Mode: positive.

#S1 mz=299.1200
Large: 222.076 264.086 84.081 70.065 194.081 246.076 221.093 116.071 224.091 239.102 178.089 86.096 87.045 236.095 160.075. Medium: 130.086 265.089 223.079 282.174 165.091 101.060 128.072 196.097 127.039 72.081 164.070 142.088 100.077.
Probably not a sample metabolite as such: calcium adduct ion, CaC10H27O5S+. Estimated probability 0.53. Eluted at 0.7 min.

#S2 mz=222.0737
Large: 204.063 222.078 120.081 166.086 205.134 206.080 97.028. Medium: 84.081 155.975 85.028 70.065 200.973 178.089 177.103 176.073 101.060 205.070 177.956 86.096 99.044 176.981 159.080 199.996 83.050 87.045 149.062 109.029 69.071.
Precursor loses H2O to 204.063. By mass alone: 120.081 C8H10N+, 109.029 C6H5O2+, 87.045 C4H7O2+, 86.096 C5H12N+, 85.028 C4H5O2+, 84.081 C5H10N+, 83.050 C5H7O+, 70.065 C4H8N+, 69.071 C5H9+. Often a marker: 120.081 (phenylalanine immonium), 84.081 (lysine or pipecolate immonium), 70.065 (proline immonium); isomers are possible. Candidate ion formulas, none certain: C9H13NNaO4+ (score 0.18, explains 66%). Eluted at 0.7 min.

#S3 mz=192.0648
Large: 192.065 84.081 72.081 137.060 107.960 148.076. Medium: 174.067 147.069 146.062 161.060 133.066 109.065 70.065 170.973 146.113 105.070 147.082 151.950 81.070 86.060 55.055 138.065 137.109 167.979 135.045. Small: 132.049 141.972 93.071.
Likely formula C10H9NO3 ([M+H]+, ion C10H10NO3+). Eluted at 0.7 min.

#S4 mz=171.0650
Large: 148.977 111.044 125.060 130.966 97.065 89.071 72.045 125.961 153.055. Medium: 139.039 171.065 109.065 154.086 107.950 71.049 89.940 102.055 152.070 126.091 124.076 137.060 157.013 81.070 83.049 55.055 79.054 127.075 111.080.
Likely formula C8H10O4 ([M+H]+, ion C8H11O4+). Much of the strong signal is not assigned to this ion. Eluted at 0.7 min.

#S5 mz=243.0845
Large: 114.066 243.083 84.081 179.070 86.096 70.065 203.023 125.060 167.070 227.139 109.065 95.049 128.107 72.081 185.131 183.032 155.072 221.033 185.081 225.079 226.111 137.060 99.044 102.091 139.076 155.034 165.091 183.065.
By mass alone: 84.081 C5H10N+, 72.081 C4H10N+, 70.065 C4H8N+. Often a marker: 84.081 (lysine or pipecolate immonium), 70.065 (proline immonium); isomers are possible. Eluted at 0.7 min.

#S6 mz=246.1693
Large: 187.096 [C9H15O4+] 201.102 114.066 228.159 [C12H22NO3+] 246.169 [C12H24NO4+ precursor] 86.096 [C5H12N+] 158.060 72.081 [C4H10N+] 84.081 [C5H10N+] 188.071 128.107 [C7H14NO+] 99.044 [C5H7O2+] 69.070 [C5H9+]. Medium: 102.055 [C4H8NO2+] 61.040 70.065 [C4H8N+] 118.086 [C5H12NO2+] 116.071 125.060 [C7H9O2+] 227.139 137.060 151.075 [C9H11O2+] 112.076 [C6H10NO+] 97.065 [C6H9O+] 115.076 185.128 193.086 134.081 [C5H12NO3+].
Tentative composition C12H24NO4+. Estimated probability 0.84. Eluted at 0.7 min.

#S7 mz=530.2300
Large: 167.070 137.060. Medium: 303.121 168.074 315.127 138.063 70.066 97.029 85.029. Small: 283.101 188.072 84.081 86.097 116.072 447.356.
By mass alone: 97.029 C5H5O2+, 85.029 C4H5O2+, 70.066 C4H8N+. Eluted at 0.7 min.

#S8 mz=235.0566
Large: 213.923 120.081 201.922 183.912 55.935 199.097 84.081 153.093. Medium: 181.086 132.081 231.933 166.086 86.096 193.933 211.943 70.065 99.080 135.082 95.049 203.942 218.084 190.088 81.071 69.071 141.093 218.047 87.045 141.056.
By mass alone: 87.045 C4H7O2+, 81.071 C6H9+, 69.071 C5H9+. Eluted at 0.7 min.

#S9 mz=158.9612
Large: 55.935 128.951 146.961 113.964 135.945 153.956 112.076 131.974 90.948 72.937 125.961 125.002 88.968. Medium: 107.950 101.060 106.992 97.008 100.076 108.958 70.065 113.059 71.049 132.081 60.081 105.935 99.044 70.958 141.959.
Reads as inorganic or metal-containing ion. Estimated probability 0.80. Eluted at 0.8 min.

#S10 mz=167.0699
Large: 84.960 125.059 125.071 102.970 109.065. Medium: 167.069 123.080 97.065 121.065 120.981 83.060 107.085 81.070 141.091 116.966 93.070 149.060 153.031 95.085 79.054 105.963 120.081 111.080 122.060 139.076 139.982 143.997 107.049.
Likely formula C9H10O3 ([M+H]+, ion C9H11O3+). Much of the strong signal is not assigned to this ion. Eluted at 0.8 min.

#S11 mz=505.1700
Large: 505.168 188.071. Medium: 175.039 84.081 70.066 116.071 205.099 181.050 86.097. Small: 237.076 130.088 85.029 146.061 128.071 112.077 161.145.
By mass alone: 128.071 C6H10NO2+, 116.071 C5H10NO2+, 86.097 C5H12N+, 85.029 C4H5O2+, 84.081 C5H10N+, 70.066 C4H8N+. Often a marker: 86.097 (leucine or isoleucine immonium), 84.081 (lysine or pipecolate immonium), 70.066 (proline immonium); isomers are possible. Eluted at 0.8 min.

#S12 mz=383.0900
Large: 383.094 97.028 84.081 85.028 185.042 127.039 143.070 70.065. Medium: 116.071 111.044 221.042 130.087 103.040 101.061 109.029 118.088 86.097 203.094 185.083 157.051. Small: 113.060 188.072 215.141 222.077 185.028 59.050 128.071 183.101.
Candidate ion formulas, none certain: C16H19N2O7S+ (score 0.51, explains 93%). Top candidate: [M+H]+ of C16H18N2O7S. If C16H19N2O7S+: main product ions: 222.077 C11H12NO4+, 221.042 C15H9S+, 185.042 C12H9S+, 185.028 C8H9O3S+, 183.101 C10H15O3+, 143.070 C7H11O3+, 130.087 C6H12NO2+, 128.071 C6H10NO2+, 127.039 C6H7O3+, 116.071 C5H10NO2+, 113.060 C6H9O2+, 111.044 C6H7O2+, 109.029 C6H5O2+, 103.040 C4H7O3+, 101.061 C5H9O2+, 97.028 C5H5O2+, 86.097 C5H12N+, 85.028 C4H5O2+, 84.081 C5H10N+, 70.065 C4H8N+, 59.050 C3H7O+. Eluted at 0.8 min.

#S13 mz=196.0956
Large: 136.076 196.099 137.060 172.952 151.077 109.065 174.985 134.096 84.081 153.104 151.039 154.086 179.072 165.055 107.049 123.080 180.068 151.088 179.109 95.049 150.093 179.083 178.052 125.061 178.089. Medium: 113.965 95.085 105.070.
Precursor loses C2H2O to 154.086, C2H7N to 151.039, C2H4O2 to 136.076. By mass alone: 134.096 C9H12N+, 105.070 C8H9+, 95.085 C7H11+, 84.081 C5H10N+. Often a marker: 84.081 (lysine or pipecolate immonium); isomers are possible. Eluted at 0.8 min.

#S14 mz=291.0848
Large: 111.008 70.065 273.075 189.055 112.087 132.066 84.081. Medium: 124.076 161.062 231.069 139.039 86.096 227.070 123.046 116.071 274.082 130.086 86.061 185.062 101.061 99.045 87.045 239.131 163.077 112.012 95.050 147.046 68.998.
Precursor loses H2O to 273.075, CH2O2 + H2O to 227.070. By mass alone: 132.066 C5H10NO3+, 130.086 C6H12NO2+, 116.071 C5H10NO2+, 111.008 C5H3O3+, 99.045 C5H7O2+, 95.050 C6H7O+, 87.045 C4H7O2+, 86.096 C5H12N+, 86.061 C4H8NO+, 84.081 C5H10N+, 70.065 C4H8N+. Often a marker: 86.096 (leucine or isoleucine immonium), 84.081 (lysine or pipecolate immonium), 70.065 (proline immonium); isomers are possible. Eluted at 0.8 min.

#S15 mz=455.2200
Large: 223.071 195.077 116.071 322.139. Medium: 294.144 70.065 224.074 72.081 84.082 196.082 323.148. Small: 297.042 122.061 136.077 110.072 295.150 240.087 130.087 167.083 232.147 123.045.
By mass alone: 116.071 C5H10NO2+, 84.082 C5H10N+, 72.081 C4H10N+, 70.065 C4H8N+. Eluted at 0.8 min.

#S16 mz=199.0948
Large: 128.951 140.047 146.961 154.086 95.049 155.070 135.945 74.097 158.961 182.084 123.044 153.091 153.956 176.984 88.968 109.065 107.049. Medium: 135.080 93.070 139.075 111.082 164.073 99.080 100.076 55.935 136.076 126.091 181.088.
By mass alone: 93.070 C7H9+. Eluted at 0.8 min.

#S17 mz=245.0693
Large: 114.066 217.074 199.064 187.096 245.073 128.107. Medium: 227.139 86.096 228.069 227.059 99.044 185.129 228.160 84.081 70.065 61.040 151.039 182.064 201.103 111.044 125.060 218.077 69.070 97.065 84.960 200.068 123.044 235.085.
Precursor loses H2O to 227.059, CO to 217.074, CH2O2 to 199.064. Candidate ion formulas, none certain: C8H13N4O3S+ (score 0.51, explains 67%). Top candidate: [M+H]+ of C8H12N4O3S. If C8H13N4O3S+: fragment formulas: 227.059 C8H11N4O2S+, 217.074 C7H13N4O2S+, 199.064 C7H11N4OS+, 114.066 C4H8N3O+, 111.044 C6H7O2+, 99.044 C5H7O2+, 97.065 C6H9O+, 86.096 C5H12N+, 84.081 C5H10N+, 70.065 C4H8N+, 69.070 C5H9+. Eluted at 0.8 min.

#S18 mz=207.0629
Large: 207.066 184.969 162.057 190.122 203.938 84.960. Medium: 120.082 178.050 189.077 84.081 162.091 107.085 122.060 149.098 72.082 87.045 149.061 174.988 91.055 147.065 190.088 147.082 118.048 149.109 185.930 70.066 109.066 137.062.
By mass alone: 107.085 C8H11+, 91.055 C7H7+, 87.045 C4H7O2+, 70.066 C4H8N+. Often a marker: 91.055 (benzyl or tropylium), 70.066 (proline immonium); isomers are possible. Eluted at 0.8 min.

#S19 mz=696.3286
Large: 143.070 [C7H11O3+] 97.028 [C5H5O2+] 113.060 [C6H9O2+] 85.028 [C4H5O2+] 185.081 [C9H13O4+] 203.092 [C9H15O5+]. Medium: 155.070 [C8H11O3+] 144.076 87.045 [C4H7O2+] 127.041 59.050 [C3H7O+] 127.077 111.045 117.056 221.105 101.060 [C5H9O2+] 447.356 99.045 [C5H7O2+]. Small: 81.034 [C5H5O+] 167.071 98.033 103.039 145.050 139.077 279.147 204.097 173.082 186.087.
Likely formula C27H50O19 ([M+NH4]+, ion C27H54NO19+). Estimated probability 0.81. Eluted at 0.8 min.

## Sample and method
Organism: Homo sapiens
MS platform: Q Exactive
Preparation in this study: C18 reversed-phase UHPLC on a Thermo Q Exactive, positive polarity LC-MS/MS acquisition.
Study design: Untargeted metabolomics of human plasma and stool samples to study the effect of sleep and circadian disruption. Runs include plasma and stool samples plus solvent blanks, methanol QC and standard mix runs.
Method: C18 RP-UHPLC, positive mode, Q Exactive
Material: feces
Title: ONR HumanStudy
